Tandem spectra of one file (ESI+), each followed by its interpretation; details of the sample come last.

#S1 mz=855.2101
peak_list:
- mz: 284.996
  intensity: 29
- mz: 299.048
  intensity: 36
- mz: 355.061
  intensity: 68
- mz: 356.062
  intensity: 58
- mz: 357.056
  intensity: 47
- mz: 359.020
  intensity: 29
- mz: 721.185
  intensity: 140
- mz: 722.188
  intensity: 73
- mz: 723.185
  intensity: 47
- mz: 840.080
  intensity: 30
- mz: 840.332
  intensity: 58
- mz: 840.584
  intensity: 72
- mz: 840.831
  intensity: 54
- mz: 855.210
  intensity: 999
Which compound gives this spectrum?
Best ion formula, uncertain: C42H40NaO18+. This scan alone may not settle the call. Retention time: 7.5 min.

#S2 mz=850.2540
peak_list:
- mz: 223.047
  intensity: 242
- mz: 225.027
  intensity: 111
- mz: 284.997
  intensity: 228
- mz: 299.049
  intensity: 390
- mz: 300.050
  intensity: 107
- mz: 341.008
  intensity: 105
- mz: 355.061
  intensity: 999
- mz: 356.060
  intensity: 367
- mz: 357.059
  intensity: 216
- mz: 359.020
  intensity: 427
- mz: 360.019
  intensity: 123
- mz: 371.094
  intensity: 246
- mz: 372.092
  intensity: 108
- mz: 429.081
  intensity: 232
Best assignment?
Best ion formula, uncertain: C42H44NO18+. Another ion of the same compound would help confirm this. Confidence 0.83. Retention time: 7.6 min.
Peak formulas, by exact mass: m/z 429.081 C21H17O10+; m/z 372.092 C15H18NO10+; m/z 360.019 C12H10NO12+; m/z 357.059 C18H13O8+; m/z 356.060 C14H14NO10+; m/z 284.997 C6H7NO12+•; m/z 225.027 C9H7NO6+•; m/z 223.047 C10H9NO5+•

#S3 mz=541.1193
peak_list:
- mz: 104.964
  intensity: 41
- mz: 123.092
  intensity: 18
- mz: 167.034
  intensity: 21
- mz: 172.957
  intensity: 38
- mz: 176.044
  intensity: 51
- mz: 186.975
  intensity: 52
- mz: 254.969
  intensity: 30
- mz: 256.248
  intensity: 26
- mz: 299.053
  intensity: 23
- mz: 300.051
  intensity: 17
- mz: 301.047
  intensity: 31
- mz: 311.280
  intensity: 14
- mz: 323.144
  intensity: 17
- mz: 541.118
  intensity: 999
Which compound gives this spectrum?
Likely inorganic or metal-containing ion. This scan alone may not settle the call. Confidence 0.78. Retention time: 7.8 min.

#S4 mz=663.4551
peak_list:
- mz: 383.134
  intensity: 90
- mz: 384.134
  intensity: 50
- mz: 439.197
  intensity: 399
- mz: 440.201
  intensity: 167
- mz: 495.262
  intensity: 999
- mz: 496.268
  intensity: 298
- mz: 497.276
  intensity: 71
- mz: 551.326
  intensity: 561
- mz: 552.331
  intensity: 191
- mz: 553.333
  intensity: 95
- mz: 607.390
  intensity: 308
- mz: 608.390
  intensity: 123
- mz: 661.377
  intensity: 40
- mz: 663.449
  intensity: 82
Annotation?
Best ion formula, uncertain: C42H64O4P+. The call may need more than this one scan. Retention time: 8.4 min.

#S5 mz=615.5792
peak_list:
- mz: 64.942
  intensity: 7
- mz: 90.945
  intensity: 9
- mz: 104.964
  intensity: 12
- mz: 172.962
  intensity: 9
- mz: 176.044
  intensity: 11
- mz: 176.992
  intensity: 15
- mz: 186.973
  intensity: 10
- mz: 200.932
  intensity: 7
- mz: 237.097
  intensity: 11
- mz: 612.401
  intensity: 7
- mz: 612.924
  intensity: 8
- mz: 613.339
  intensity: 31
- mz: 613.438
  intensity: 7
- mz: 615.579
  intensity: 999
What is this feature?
Likely inorganic or metal-containing ion. This scan alone may not settle the call. Confidence 0.78. Retention time: 9.0 min.

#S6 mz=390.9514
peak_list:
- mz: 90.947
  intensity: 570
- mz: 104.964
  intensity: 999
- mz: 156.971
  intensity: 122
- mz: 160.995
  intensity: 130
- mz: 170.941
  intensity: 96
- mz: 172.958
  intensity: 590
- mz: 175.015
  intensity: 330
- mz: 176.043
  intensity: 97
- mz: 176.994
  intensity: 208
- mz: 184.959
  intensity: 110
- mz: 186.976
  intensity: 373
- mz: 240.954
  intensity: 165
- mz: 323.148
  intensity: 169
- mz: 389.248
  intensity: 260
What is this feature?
Likely inorganic or metal-containing ion. Confidence 0.80. Retention time: 9.1 min.

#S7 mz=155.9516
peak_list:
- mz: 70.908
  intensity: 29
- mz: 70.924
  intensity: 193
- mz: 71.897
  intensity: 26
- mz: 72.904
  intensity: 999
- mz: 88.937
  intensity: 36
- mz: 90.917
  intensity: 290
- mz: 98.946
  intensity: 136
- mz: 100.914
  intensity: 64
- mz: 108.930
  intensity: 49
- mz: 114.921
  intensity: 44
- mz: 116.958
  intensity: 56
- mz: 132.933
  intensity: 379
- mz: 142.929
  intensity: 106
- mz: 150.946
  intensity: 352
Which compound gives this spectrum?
Likely inorganic or metal-containing ion. Confidence 0.80. Retention time: 9.5 min.

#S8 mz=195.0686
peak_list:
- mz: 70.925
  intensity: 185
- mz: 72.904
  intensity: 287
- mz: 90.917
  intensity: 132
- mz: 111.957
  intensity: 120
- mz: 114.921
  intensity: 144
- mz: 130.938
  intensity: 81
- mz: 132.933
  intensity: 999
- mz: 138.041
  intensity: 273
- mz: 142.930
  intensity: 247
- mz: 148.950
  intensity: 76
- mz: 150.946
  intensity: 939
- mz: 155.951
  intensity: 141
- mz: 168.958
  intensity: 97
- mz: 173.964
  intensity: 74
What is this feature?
Likely inorganic or metal-containing ion. Confidence 0.80. Retention time: 9.5 min.

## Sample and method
Mass spectrometer: impact HD
Study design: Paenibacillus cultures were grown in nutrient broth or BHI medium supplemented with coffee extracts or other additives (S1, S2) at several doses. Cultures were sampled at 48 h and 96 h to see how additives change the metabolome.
Run type: blank
Title: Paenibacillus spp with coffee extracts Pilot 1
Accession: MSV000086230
